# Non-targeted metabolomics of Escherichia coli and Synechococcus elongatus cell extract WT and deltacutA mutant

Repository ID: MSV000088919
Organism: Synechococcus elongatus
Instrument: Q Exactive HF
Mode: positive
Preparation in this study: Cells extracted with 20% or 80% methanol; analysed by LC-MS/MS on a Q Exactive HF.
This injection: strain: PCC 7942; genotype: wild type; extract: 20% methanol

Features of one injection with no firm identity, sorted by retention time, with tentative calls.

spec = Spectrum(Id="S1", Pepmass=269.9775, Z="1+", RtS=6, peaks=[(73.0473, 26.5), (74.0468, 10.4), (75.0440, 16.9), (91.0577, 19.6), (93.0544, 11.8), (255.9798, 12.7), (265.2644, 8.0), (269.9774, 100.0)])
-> Reads as siloxane background ion. This scan alone may not settle the call.

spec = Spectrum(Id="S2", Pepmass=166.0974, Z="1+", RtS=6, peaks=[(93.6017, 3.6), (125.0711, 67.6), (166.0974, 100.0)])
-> Composition C8H12N3O+; not identified further. This scan alone may not settle the call.
Fragment ions: 166.0974 C8H12N3O+ precursor | 125.0711 C6H9N2O+ loss of C2H3N

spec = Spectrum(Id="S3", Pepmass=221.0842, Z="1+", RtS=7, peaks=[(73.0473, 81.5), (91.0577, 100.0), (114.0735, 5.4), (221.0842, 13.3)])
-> Reads as metal adduct ion.

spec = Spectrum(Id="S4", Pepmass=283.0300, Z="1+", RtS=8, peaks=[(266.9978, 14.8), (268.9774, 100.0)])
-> Reads as inorganic or metal-containing ion.

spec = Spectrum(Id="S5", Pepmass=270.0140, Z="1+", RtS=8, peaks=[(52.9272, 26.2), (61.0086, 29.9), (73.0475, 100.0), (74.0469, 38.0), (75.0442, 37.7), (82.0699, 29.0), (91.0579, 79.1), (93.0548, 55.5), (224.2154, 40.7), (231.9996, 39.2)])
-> Reads as siloxane background ion. This scan alone may not settle the call.

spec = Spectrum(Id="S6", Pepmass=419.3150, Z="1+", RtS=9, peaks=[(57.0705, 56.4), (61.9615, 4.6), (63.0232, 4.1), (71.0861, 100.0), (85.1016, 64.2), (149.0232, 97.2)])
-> Ranked ion formulas (unconfirmed): C26H43O4+ (score 0.87, explains 76%). If right, neutral C26H42O4, [M+H]+. If C26H43O4+: fragments: 149.0232 C8H5O3+, 85.1016 C6H13+, 71.0861 C5H11+, 63.0232 C5H3+, 57.0705 C4H9+. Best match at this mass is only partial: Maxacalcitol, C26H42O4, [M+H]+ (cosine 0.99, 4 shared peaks).

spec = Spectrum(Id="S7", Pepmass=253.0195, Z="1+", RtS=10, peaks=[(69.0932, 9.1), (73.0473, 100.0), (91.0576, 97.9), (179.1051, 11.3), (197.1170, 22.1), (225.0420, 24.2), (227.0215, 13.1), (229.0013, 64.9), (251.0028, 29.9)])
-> Likely iron adduct ion: FeC7H17O4S+.

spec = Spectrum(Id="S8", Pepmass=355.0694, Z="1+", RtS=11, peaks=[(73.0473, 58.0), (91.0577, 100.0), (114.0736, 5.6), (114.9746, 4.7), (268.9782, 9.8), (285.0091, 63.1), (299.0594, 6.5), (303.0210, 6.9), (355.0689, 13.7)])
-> Reads as siloxane background ion.

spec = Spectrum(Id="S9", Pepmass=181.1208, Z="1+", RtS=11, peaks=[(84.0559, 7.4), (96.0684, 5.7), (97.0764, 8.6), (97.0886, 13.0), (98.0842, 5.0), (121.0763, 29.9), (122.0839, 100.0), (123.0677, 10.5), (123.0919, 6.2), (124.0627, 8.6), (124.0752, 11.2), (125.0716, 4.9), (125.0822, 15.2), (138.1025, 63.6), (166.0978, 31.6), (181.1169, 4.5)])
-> By mass alone: 166.0978 C8H12N3O+, 138.1025 C7H12N3+, 125.0822 C5H9N4+, 123.0919 C7H11N2+, 121.0763 C7H9N2+, 84.0559 C3H6N3+. No confident formula. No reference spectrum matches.

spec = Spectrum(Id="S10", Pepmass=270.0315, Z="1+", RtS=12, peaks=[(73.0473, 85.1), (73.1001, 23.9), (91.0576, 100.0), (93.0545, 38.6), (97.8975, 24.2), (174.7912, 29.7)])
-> Reads as siloxane background ion. This scan alone may not settle the call.

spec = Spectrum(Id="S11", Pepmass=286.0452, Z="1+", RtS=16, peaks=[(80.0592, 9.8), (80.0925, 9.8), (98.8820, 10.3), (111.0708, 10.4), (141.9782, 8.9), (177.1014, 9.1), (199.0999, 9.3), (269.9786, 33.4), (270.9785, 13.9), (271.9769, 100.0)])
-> Reads as inorganic or metal-containing ion. This scan alone may not settle the call.

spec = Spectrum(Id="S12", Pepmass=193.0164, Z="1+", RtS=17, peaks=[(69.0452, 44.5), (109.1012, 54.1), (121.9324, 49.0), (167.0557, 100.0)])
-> Reads as siloxane background ion. This scan alone may not settle the call.

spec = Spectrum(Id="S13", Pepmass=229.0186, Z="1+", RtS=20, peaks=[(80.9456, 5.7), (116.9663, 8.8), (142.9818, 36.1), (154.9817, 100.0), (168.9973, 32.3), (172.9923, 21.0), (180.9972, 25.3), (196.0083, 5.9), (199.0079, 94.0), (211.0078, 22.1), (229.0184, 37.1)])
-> Neutral losses: H2O to 211.0078, CH2O to 199.0079, C2H4O2 to 168.9973. No confident formula. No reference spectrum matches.

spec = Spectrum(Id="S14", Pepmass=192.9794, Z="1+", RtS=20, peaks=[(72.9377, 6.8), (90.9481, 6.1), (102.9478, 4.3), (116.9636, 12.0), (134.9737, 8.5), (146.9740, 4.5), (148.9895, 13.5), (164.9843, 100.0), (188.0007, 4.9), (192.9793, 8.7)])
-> Reads as inorganic or metal-containing ion.

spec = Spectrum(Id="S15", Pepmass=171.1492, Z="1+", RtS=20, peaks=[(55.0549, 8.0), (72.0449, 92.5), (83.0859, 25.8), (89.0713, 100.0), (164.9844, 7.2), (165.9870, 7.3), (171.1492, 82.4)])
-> C9H19N2O+; most likely C9H18N2O as [M+H]+. No structure assigned.
Candidates for C9H18N2O [M+H]+, with the chance of each: 3-Cyclohexyl-1,1-dimethylurea, CN(C)C(=O)NC1CCCCC1 (0.28) | other (0.72)
Fragment ions: 171.1492 C9H19N2O+ precursor | 89.0713 C3H9N2O+ loss of C6H10 | 83.0859 C6H11+ loss of C3H8N2O | 72.0449 C3H6NO+ loss of C6H13N | 55.0549 C4H7+ loss of C5H12N2O

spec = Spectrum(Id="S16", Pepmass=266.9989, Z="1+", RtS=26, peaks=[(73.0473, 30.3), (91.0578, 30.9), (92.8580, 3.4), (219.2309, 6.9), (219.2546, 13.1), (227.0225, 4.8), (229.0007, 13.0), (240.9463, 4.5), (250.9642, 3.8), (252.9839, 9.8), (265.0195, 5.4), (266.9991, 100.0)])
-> Reads as metal adduct ion.

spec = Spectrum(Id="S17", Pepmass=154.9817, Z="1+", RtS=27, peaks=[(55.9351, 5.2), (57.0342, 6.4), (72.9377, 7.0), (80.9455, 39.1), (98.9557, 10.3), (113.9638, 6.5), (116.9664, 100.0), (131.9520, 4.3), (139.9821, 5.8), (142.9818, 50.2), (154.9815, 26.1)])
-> Reads as inorganic or metal-containing ion.

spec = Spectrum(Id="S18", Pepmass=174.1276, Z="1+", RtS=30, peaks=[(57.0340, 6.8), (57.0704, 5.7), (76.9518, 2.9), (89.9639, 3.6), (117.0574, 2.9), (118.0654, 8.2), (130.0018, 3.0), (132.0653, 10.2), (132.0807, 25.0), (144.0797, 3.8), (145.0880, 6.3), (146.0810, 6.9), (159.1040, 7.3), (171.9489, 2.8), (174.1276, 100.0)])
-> Likely 2,2,4-Trimethyl-1,2-dihydroquinoline, CC1=CC(C)(C)Nc2ccccc21 (C12H15N, [M+H]+).
Candidates for C12H15N [M+H]+, with the chance of each: 2,2,4-Trimethyl-1,2-dihydroquinoline, CC1=CC(C)(C)Nc2ccccc21 (0.80) | other (0.20)
Fragment ions: 174.1276 C12H16N+ precursor | 159.1040 C11H13N+• | 145.0880 C10H11N+• | 132.0807 C9H10N+ loss of C3H6 | 118.0654 C8H8N+ loss of C4H8 | 117.0574 C8H7N+• | 57.0704 C4H9+ loss of C8H7N

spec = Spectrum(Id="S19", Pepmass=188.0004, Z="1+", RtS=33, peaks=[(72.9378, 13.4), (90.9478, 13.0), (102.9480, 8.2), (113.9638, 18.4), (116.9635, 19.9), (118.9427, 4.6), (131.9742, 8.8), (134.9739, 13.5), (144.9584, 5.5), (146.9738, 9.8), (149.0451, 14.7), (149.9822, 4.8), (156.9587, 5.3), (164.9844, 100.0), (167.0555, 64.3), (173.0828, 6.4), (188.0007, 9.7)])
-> Reads as inorganic or metal-containing ion.
